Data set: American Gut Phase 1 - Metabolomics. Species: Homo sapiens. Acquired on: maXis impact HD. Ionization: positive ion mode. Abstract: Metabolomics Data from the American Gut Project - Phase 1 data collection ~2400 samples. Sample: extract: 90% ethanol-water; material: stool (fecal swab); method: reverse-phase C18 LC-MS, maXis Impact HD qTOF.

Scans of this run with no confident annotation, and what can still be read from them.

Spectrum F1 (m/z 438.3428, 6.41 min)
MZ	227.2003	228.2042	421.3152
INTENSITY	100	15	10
Likely CCCCCCCCCCCC(=O)OCCOCCOCCOCCOCCO or a close isomer (C22H44O7, [M+NH4]+). Class: Fatty Acyls. Estimated probability 0.75.
Annotated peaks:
  227.2003 C14H27O2+
  421.3152 C22H45O7+ (loss of NH3)
Chance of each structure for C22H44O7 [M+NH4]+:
  CCCCCCCCCCCC(=O)OCCOCCOCCOCCOCCO, p=75%
  other, p=25%

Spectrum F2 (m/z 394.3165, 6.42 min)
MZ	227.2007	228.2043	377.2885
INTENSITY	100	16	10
C20H44NO6+; most likely C20H40O6 as [M+NH4]+. No structure assigned. Some main peaks are unassigned, so the spectrum may be mixed.

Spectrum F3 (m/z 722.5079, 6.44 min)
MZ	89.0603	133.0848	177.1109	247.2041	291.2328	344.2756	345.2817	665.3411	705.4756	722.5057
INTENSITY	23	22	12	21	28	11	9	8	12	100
[M+NH4]+ of C37H68O12; a weak lead is CCCCCCCCCc1ccc(OCCOCCOCCOCCOCCOCCOCCOCCOCCOCCOCCO)cc1 or something close to it. Estimated probability 0.50.
Annotated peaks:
  89.0603 C4H9O2+
  177.1109 C8H17O4+
  247.2041 C17H27O+
  291.2328 C19H31O2+
  705.4756 C37H69O12+ (loss of NH3)
  722.5057 C37H72NO12+ precursor
Chance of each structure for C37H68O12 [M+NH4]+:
  CCCCCCCCCc1ccc(OCCOCCOCCOCCOCCOCCOCCOCCOCCOCCOCCO)cc1, p=31%
  CCCCCCC(C)(C)c1ccc(OCCOCCOCCOCCOCCOCCOCCOCCOCCOCCOCCO)cc1, p=7%
  CCC(C)CCC(CC)c1ccc(OCCOCCOCCOCCOCCOCCOCCOCCOCCOCCOCCO)cc1, p=5%
  CCCCCC(C)(CC)c1ccc(OCCOCCOCCOCCOCCOCCOCCOCCOCCOCCOCCO)cc1, p=3%
  other, p=54%

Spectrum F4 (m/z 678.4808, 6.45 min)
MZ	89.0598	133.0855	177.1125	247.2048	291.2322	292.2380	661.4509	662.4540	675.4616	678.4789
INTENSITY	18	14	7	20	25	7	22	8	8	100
C35H68NO11+; most likely C35H64O11 as [M+NH4]+. No structure assigned. This scan alone may not settle the call. Estimated probability 0.78.
Annotated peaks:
  89.0598 C4H9O2+
  177.1125 C8H17O4+
  247.2048 C17H27O+
  291.2322 C19H31O2+
  661.4509 C35H65O11+ (loss of NH3)
  678.4789 C35H68NO11+ precursor
Chance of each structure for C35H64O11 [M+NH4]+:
  CCCCCCCCCc1ccc(OCCOCCOCCOCCOCCOCCOCCOCCOCCOCCO)cc1, p=35%
  CC(C)CCCCCCc1ccc(OCCOCCOCCOCCOCCOCCOCCOCCOCCOCCO)cc1, p=5%
  CCCCCCCCCc1ccccc1OCCOCCOCCOCCOCCOCCOCCOCCOCCOCCO, p=5%
  other, p=55%

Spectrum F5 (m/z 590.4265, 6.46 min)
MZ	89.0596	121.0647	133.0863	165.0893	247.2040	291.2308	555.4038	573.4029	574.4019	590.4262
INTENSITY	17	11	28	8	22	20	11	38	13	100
Composition C31H60NO9+; not identified further. Class: Phenol ethers. Estimated probability 0.96.
Annotated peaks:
  121.0647 C8H9O+
  247.2040 C17H27O+
  291.2308 C19H31O2+
  590.4262 C31H60NO9+ precursor

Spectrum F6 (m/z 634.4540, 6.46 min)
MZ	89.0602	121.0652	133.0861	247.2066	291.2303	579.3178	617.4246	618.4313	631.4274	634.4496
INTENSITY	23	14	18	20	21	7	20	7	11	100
Tentatively Nonoxynol-9, CCCCCCCCCc1ccc(OCCOCCOCCOCCOCCOCCOCCOCCOCCO)cc1 (C33H60O10, [M+NH4]+). Estimated probability 0.66.
Annotated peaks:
  89.0602 C4H9O2+
  121.0652 C8H9O+
  247.2066 C17H27O+
  291.2303 C19H31O2+
  617.4246 C33H61O10+ (loss of NH3)
  634.4496 C33H64NO10+ precursor
Chance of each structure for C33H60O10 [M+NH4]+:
  Nonoxynol-9, CCCCCCCCCc1ccc(OCCOCCOCCOCCOCCOCCOCCOCCOCCO)cc1, p=66%
  CCC(C)CC(C)(CC)c1ccc(OCCOCCOCCOCCOCCOCCOCCOCCOCCO)cc1, p=5%
  CCC(C)CCC(CC)c1ccc(OCCOCCOCCOCCOCCOCCOCCOCCOCCO)cc1, p=5%
  CCCCCCC(C)(C)c1ccc(OCCOCCOCCOCCOCCOCCOCCOCCOCCO)cc1, p=3%
  other, p=21%

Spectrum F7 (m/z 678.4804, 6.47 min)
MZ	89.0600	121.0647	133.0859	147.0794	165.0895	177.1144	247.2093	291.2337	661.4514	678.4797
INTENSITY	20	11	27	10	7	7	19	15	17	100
Tentative composition C35H68NO11+. Estimated probability 0.78.
Annotated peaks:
  89.0600 C4H9O2+
  121.0647 C8H9O+
  147.0794 C10H11O+
  177.1144 C11H15NO+•
  661.4514 C35H65O11+ (loss of NH3)
  678.4797 C35H68NO11+ precursor

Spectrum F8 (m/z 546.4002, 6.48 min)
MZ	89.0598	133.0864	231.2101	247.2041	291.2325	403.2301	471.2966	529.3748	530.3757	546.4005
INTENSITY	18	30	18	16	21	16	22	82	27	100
[M+NH4]+ of C29H52O8; a weak lead is CCCCCCCCCc1ccc(OCCOCCOCCOCCOCCOCCOCCO)cc1 or something close to it. Estimated probability 0.52.
Annotated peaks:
  231.2101 C17H27+
  247.2041 C17H27O+
  291.2325 C19H31O2+
  403.2301 C20H35O8+
  529.3748 C29H53O8+ (loss of NH3)
  546.4005 C29H56NO8+ precursor
Chance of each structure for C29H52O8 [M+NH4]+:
  CCCCCCC(C)(C)c1ccc(OCCOCCOCCOCCOCCOCCOCCO)cc1, p=21%
  CCCCCCCCCc1ccc(OCCOCCOCCOCCOCCOCCOCCO)cc1, p=12%
  other, p=67%

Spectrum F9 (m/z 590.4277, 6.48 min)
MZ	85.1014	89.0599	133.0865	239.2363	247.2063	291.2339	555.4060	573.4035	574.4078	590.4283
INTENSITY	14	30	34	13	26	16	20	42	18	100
Tentative composition C31H60NO9+. Class: Phenol ethers. Estimated probability 0.83.
Annotated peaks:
  85.1014 C6H13+
  239.2363 C16H31O+
  247.2063 C17H27O+
  590.4283 C31H60NO9+ precursor

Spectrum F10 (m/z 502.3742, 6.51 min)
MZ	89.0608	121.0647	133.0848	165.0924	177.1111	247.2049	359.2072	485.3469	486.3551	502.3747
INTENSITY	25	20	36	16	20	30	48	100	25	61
C27H52NO7+; most likely C27H48O7 as [M+NH4]+. No structure assigned. Estimated probability 0.83.
Annotated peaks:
  121.0647 C8H9O+
  247.2049 C17H27O+
  359.2072 C18H31O7+
  485.3469 C27H49O7+ (loss of NH3)
  502.3747 C27H52NO7+ precursor
Chance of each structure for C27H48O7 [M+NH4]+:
  CCCCCCC(C)(C)c1ccc(OCCOCCOCCOCCOCCOCCO)cc1, p=13%
  CCCCCCCCCc1ccc(OCCOCCOCCOCCOCCOCCO)cc1, p=12%
  other, p=75%

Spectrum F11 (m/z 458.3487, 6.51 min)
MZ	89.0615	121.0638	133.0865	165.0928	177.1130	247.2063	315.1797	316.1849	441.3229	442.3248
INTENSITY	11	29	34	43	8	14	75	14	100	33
C25H48NO6+; most likely C25H44O6 as [M+NH4]+. No structure assigned. This scan alone may not settle the call. Estimated probability 0.79.
Annotated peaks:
  121.0638 C8H9O+
  247.2063 C17H27O+
  315.1797 C16H27O6+
  441.3229 C25H45O6+ (loss of NH3)
Chance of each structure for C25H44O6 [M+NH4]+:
  CCCCCCC(C)(C)c1ccc(OCCOCCOCCOCCOCCO)cc1, p=30%
  CCCCCCCCCc1ccc(OCCOCCOCCOCCOCCO)cc1, p=4%
  CCCCCC(C)(CC)c1ccc(OCCOCCOCCOCCOCCO)cc1, p=3%
  other, p=63%

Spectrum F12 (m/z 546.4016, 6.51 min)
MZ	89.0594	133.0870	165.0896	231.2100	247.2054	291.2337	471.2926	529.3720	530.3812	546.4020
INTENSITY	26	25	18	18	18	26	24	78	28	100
[M+NH4]+ of C29H52O8; a weak lead is CCCCCCCCCc1ccc(OCCOCCOCCOCCOCCOCCOCCO)cc1 or something close to it. Estimated probability 0.52.
Annotated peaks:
  165.0896 C10H13O2+
  231.2100 C17H27+
  247.2054 C17H27O+
  529.3720 C29H53O8+ (loss of NH3)
  546.4020 C29H56NO8+ precursor
Chance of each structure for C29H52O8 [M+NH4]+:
  CCCCCCC(C)(C)c1ccc(OCCOCCOCCOCCOCCOCCOCCO)cc1, p=21%
  CCCCCCCCCc1ccc(OCCOCCOCCOCCOCCOCCOCCO)cc1, p=12%
  other, p=67%

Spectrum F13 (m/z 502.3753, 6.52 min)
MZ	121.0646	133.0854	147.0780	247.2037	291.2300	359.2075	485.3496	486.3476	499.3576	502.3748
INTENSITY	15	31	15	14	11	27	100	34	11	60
Composition C27H52NO7+; not identified further. This scan alone may not settle the call.

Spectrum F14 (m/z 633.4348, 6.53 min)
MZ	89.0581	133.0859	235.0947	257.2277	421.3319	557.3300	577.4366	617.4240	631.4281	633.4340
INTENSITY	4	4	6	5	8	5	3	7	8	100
Tentative composition C35H62NaO8+.

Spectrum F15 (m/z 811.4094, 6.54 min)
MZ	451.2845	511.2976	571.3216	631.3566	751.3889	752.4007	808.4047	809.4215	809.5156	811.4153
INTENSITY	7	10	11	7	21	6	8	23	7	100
Neutral losses: C2H4O2 to 751.3889.

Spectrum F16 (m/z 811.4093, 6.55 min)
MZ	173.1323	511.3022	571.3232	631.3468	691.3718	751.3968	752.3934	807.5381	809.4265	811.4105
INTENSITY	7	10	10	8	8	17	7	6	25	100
Tentative composition C39H64NaO16+. This scan alone may not settle the call.

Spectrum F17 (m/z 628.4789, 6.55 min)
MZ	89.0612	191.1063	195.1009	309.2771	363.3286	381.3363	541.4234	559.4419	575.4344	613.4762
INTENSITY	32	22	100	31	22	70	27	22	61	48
Tentative composition C35H66NO8+. Estimated probability 0.60.
Annotated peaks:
  191.1063 C12H15O2+
  195.1009 C11H15O3+
  309.2771 C20H37O2+
  381.3363 C24H45O3+

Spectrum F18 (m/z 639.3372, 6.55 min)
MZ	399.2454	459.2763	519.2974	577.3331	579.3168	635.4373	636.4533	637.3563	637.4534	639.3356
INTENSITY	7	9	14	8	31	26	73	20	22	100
Tentative composition C31H52NaO12+. This scan alone may not settle the call.

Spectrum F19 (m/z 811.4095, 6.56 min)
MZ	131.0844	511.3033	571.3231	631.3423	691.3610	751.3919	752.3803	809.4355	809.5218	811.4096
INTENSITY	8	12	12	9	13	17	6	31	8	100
Tentative composition C41H63O16+. This scan alone may not settle the call.

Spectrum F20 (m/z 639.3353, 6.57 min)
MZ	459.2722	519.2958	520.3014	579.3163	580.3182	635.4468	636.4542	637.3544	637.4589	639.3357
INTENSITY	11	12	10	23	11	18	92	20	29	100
Tentative composition C31H52NaO12+. This scan alone may not settle the call.

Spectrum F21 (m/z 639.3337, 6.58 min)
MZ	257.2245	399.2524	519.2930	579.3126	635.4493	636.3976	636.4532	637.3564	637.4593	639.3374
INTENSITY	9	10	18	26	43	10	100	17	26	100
Tentative composition C31H52NaO12+. This scan alone may not settle the call. Some main peaks are unassigned, so the spectrum may be mixed.

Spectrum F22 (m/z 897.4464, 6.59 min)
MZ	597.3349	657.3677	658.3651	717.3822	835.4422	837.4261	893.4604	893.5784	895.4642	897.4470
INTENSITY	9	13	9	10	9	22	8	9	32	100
Tentative composition C43H70NaO18+. This scan alone may not settle the call. Estimated probability 0.78.
Annotated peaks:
  597.3349 C33H50NaO8+
  658.3651 C35H55NaO10+•
  717.3822 C37H58NaO12+
  835.4422 C42H68NaO15+ (loss of CH2O3)
  897.4470 C43H70NaO18+ precursor

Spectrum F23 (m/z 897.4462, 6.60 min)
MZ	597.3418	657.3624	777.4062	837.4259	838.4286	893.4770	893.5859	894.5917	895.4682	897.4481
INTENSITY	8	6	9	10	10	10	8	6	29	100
Tentative composition C43H70NaO18+. This scan alone may not settle the call. Estimated probability 0.78.

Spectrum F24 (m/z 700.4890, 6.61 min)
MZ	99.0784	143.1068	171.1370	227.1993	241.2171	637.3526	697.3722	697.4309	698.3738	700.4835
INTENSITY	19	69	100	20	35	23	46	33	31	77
Tentative composition C36H72NNaO8P+. This spectrum alone may not be enough to confirm it. Estimated probability 0.67.
Annotated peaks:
  143.1068 C8H15O2+
  171.1370 C10H19O2+
  227.1993 C14H27O2+
  241.2171 C15H29O2+
  700.4835 C36H72NNaO8P+ precursor

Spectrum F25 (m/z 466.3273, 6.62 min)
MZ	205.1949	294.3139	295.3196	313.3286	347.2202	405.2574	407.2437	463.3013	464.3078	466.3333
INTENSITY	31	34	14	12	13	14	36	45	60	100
Not annotated.

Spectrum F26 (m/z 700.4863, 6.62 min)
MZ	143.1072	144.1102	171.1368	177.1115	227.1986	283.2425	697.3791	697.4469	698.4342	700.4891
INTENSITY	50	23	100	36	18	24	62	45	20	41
Tentative composition C34H70NO13+. This scan alone may not settle the call.

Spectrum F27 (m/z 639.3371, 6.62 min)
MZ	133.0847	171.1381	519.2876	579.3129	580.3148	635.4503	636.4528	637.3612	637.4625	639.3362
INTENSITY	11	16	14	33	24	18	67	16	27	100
Tentative composition C31H52NaO12+. This scan alone may not settle the call.

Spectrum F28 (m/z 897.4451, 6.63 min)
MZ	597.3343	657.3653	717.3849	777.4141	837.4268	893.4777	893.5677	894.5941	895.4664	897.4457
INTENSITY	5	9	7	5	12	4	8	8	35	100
Tentative composition C43H70NaO18+. This scan alone may not settle the call.

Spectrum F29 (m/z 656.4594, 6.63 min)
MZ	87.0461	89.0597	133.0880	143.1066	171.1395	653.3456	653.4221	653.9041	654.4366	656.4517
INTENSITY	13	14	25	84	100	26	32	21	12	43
Tentative composition C32H66NO12+. This scan alone may not settle the call.

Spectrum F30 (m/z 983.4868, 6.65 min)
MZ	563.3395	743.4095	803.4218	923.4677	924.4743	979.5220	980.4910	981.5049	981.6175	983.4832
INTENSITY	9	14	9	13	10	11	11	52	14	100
Tentative composition C47H76NaO20+. This scan alone may not settle the call.
